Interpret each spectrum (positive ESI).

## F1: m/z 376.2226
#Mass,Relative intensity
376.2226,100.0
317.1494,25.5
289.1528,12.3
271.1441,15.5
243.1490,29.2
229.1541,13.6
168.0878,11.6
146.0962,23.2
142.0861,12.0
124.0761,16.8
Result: Neutral losses: C3H9N to 317.1494. By mass alone: 168.0878 C6H10N5O+, 146.0962 C10H12N+, 142.0861 C7H12NO2+, 124.0761 C7H10NO+. Tentative formulas, best first: C20H30N3O4+ (score 0.49, explains 67%). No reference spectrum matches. RT 3.1 min.

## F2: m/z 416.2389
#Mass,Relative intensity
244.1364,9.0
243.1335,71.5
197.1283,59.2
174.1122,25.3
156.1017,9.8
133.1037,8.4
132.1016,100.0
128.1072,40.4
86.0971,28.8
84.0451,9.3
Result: Likely formula C19H33N3O7 ([M+H]+, ion C19H34N3O7+). RT 3.0 min.
Peak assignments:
- 84.0451 = C4H6NO+
- 86.0971 = C5H12N+
- 128.1072 = C7H14NO+
- 132.1016 = C6H14NO2+
- 156.1017 = C8H14NO2+
- 174.1122 = C8H16NO3+
- 197.1283 = C10H17N2O2+
- 243.1335 = C11H19N2O4+ loss of C8H15NO3

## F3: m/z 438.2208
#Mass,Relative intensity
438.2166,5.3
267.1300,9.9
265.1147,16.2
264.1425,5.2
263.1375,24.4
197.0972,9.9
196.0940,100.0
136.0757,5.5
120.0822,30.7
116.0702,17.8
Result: Tentative composition C19H33N3NaO7+. This ion alone may not settle the call. RT 3.0 min.
Peak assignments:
- 116.0702 = C5H10NO2+
- 136.0757 = C8H10NO+
- 196.0940 = C8H15NNaO3+
- 263.1375 = C12H20N2NaO3+ loss of C7H13NO4
- 438.2166 = C19H33N3NaO7+ (precursor)

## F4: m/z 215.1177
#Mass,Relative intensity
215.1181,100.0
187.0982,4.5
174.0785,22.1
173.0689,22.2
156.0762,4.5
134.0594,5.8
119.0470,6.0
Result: Likely formula C13H14N2O ([M+H]+, ion C13H15N2O+). RT 2.3 min.

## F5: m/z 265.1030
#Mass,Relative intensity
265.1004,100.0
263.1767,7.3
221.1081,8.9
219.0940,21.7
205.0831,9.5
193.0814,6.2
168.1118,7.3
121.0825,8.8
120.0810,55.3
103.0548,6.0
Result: Neutral losses: C2H4O2 to 205.0831. By mass alone: 103.0548 C8H7+. No confident formula. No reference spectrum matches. RT 2.2 min.

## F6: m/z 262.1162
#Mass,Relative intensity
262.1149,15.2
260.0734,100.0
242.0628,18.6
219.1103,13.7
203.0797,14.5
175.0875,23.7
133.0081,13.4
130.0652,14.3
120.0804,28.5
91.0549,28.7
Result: Neutral losses: HNCO to 219.1103. By mass alone: 120.0804 C8H10N+, 91.0549 C7H7+. Commonly read as 120.0804 (phenylalanine immonium), 91.0549 (benzyl or tropylium), though other structures fit. No confident formula. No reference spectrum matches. RT 2.0 min.

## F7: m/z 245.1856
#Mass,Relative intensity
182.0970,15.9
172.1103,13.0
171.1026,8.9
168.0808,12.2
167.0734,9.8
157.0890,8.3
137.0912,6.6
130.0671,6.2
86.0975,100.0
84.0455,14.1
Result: The ion is C12H25N2O3+. This scan alone may not settle the call. RT 3.0 min.

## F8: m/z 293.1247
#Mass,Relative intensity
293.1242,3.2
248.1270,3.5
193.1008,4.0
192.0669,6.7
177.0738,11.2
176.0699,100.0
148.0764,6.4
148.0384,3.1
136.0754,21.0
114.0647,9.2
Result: By mass alone: 136.0754 C8H10NO+. Commonly read as 136.0754 (tyrosine immonium), though other structures fit. Tentative formulas, best first: C13H17N4O4+ (score 0.16, explains 56%). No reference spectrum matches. RT 2.4 min.

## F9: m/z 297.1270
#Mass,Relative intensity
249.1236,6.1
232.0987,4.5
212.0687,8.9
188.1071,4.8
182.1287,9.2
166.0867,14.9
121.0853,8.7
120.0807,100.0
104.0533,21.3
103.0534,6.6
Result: Likely H-Met-Phe-OH, CSCCC(N)C(=O)NC(Cc1ccccc1)C(=O)O or a close isomer (C14H20N2O3S, [M+H]+). RT 3.1 min.
Ranked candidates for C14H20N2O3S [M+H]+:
- 0.23 H-Met-Phe-OH, CSCCC(N)C(=O)NC(Cc1ccccc1)C(=O)O
- 0.77 not listed
Peak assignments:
- 103.0534 = C8H7+ loss of C6H14N2O3S
- 104.0533 = C4H10NS+ loss of C10H11NO3
- 120.0807 = C8H10N+ loss of C6H11NO3S
- 166.0867 = C9H12NO2+ loss of C5H9NOS
- 188.1071 = C12H14NO+ loss of C2H7NO2S
- 249.1236 = C13H17N2O3+ loss of CH4S

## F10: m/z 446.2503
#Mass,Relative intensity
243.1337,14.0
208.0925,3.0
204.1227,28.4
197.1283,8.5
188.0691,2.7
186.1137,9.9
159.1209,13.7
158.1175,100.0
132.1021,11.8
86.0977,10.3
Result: By mass alone: 158.1175 C8H16NO2+, 132.1021 C6H14NO2+. No confident formula. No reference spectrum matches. RT 3.0 min.

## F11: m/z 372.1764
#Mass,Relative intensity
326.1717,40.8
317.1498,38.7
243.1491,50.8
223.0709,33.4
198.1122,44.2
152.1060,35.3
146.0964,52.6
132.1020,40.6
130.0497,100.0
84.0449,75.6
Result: Neutral losses: CH2O2 to 326.1717. Tentative formulas, best first: C16H26N3O7+ (score 0.77, explains 70%). Top candidate: [M+H]+ of C16H25N3O7. Assuming C16H26N3O7+: peaks explained: 326.1717 C15H24N3O5+, 243.1491 C15H19N2O+, 223.0709 C10H11N2O4+, 198.1122 C10H16NO3+, 152.1060 C9H14NO+, 146.0964 C10H12N+, 132.1020 C6H14NO2+, 130.0497 C5H8NO3+, 84.0449 C4H6NO+. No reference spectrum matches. RT 3.1 min.

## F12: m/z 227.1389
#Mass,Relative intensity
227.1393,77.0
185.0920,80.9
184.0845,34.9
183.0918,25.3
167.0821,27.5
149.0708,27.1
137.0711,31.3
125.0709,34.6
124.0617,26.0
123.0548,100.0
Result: Likely formula C11H18N2O3 ([M+H]+, ion C11H19N2O3+). RT 2.9 min.
Peak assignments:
- 123.0548 = C6H7N2O+ loss of C5H12O2
- 125.0709 = C6H9N2O+ loss of C5H10O2
- 137.0711 = C7H9N2O+ loss of C4H10O2
- 149.0708 = C8H9N2O+ loss of C3H10O2
- 167.0821 = C8H11N2O2+ loss of C3H8O
- 184.0845 = C8H12N2O3+•
- 185.0920 = C8H13N2O3+ loss of C3H6
- 227.1393 = C11H19N2O3+ (precursor)

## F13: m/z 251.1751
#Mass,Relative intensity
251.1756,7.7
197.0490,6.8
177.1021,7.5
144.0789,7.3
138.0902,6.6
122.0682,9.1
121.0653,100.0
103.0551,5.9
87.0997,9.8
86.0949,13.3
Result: By mass alone: 121.0653 C8H9O+. Tentative formulas, best first: C14H23N2O2+ (score 0.25, explains 34%). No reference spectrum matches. RT 3.2 min.

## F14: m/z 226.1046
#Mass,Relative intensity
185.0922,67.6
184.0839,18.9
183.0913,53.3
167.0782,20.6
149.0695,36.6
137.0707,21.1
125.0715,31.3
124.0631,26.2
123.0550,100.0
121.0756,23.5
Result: By mass alone: 121.0756 C7H9N2+. No confident formula. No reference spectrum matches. RT 2.9 min.

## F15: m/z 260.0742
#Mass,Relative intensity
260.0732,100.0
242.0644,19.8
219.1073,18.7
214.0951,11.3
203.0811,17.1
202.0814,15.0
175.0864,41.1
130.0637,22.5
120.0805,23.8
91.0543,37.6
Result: Neutral losses: H2O to 242.0644. By mass alone: 120.0805 C8H10N+, 91.0543 C7H7+. Commonly read as 120.0805 (phenylalanine immonium), 91.0543 (benzyl or tropylium), though other structures fit. No confident formula. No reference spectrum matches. RT 2.0 min.

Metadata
Source given for the study: food metagenome
MS platform: maXis
Sample metadata: material: food; method: C18 reverse phase, positive ESI, maXis Impact HD
Dataset: GFOP - Food - Plate1-26;28
Tags: Food, Global FoodOmics, GFOP, Beverage
